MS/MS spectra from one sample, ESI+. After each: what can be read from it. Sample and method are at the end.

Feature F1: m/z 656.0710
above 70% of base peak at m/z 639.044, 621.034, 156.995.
Reads as inorganic or metal-containing ion. A better scan would help confirm this.

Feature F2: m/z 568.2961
above 70% of base peak at m/z 99.044 [C5H7O2+].
Likely formula C25H42O13 ([M+NH4]+, ion C25H46NO13+).

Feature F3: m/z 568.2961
above 70% of base peak at m/z 99.044 [C5H7O2+].
30-70% at m/z 568.296 [C25H46NO13+ (precursor)].
below 10% at m/z 347.170 [C16H27O8+].
Likely formula C25H42O13 ([M+NH4]+, ion C25H46NO13+).

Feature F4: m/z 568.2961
above 70% of base peak at m/z 99.044 [C5H7O2+].
30-70% at m/z 568.296 [C25H46NO13+ (precursor)].
below 10% at m/z 347.170 [C16H27O8+], 551.270.
Likely formula C25H42O13 ([M+NH4]+, ion C25H46NO13+).

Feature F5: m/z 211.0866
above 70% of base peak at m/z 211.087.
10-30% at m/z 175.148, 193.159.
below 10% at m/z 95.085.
Ion formula C13H11N2O+; adduct and structure open. A better scan would help confirm this.

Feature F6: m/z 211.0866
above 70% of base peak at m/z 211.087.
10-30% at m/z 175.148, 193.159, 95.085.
Ion formula C13H11N2O+; adduct and structure open. A better scan would help confirm this.

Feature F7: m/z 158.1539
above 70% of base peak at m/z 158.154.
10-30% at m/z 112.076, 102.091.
Ion formula C9H20NO+; adduct and structure open. A better scan would help confirm this.

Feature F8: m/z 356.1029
above 70% of base peak at m/z 356.103 [C21H14N3O3+ (precursor)].
30-70% at m/z 310.098 [C20H12N3O+].
below 10% at m/z 328.108 [C20H14N3O2+], 282.103 [C19H12N3+].
[M+H]+ of C21H13N3O3, probably Pityriacitrin B, O=C(O)c1cc2c([nH]c3ccccc32)c(C(=O)c2c[nH]c3ccccc23)n1. Class: Harmala alkaloids.
Structure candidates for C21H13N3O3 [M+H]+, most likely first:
Pityriacitrin B, O=C(O)c1cc2c([nH]c3ccccc32)c(C(=O)c2c[nH]c3ccccc23)n1: 74%
none of these: 26%

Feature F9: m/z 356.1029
above 70% of base peak at m/z 356.103 [C21H14N3O3+ (precursor)].
30-70% at m/z 310.098 [C20H12N3O+].
10-30% at m/z 328.108 [C20H14N3O2+].
below 10% at m/z 282.103 [C19H12N3+].
[M+H]+ of C21H13N3O3, probably Pityriacitrin B, O=C(O)c1cc2c([nH]c3ccccc32)c(C(=O)c2c[nH]c3ccccc23)n1. Class: Harmala alkaloids.
Structure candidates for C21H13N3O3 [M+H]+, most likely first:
Pityriacitrin B, O=C(O)c1cc2c([nH]c3ccccc32)c(C(=O)c2c[nH]c3ccccc23)n1: 74%
none of these: 26%

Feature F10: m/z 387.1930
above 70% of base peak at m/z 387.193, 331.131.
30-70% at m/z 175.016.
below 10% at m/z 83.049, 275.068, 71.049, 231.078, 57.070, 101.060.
Precursor loses C4H8 to 331.131. Tentative formulas, best first: C19H32O6P+ (100% of fragment height); C24H28NaO3+ (100% of fragment height). Assuming C19H32O6P+: fragment formulas: 331.131 C15H24O6P+, 275.068 C11H16O6P+, 231.078 C10H16O4P+, 175.016 C6H8O4P+, 101.060 C5H9O2+, 83.049 C5H7O+, 71.049 C4H7O+, 57.070 C4H9+. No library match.

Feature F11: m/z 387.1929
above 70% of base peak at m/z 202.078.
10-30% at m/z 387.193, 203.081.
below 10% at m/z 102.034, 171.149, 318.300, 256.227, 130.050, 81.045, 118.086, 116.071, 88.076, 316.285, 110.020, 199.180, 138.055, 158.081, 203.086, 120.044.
Low-mass fragments fit 171.149 C9H19N2O+, 102.034 C7H4N+. Formula: undetermined. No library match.

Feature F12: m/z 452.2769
above 70% of base peak at m/z 311.258 [C19H35O3+], 452.276 [C21H43NO7P+ (precursor)].
10-30% at m/z 434.267 [C21H41NO6P+], 62.060 [C2H8NO+].
Probably LPE 16:1, C21H42NO7P, as [M+H]+.

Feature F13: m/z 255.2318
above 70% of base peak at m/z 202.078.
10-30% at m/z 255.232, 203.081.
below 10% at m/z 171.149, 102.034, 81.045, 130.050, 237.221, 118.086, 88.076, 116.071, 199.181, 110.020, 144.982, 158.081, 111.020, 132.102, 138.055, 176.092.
Formula: undetermined. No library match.

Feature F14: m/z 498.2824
above 70% of base peak at m/z 313.274 [C19H37O3+], 88.039 [C3H6NO2+].
30-70% at m/z 98.984 [H4O4P+].
10-30% at m/z 57.070 [C4H9+], 393.240 [C19H38O6P+], 106.050 [C3H8NO3+], 155.011 [C3H8O5P+], 71.086 [C5H11+], 60.044 [C2H6NO+], 95.086 [C7H11+], 85.101 [C6H13+].
Tentatively the lipid LPS 16:0 (C22H44NO9P, [M+H]+).

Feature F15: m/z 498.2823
above 70% of base peak at m/z 313.274 [C19H37O3+].
30-70% at m/z 498.282 [C22H45NO9P+ (precursor)], 88.039 [C3H6NO2+], 106.050 [C3H8NO3+], 393.240 [C19H38O6P+].
10-30% at m/z 480.272 [C22H43NO8P+], 155.011 [C3H8O5P+].
below 10% at m/z 326.269 [C19H36NO3+], 71.085 [C5H11+], 57.070 [C4H9+].
Tentatively the lipid LPS 16:0 (C22H44NO9P, [M+H]+).
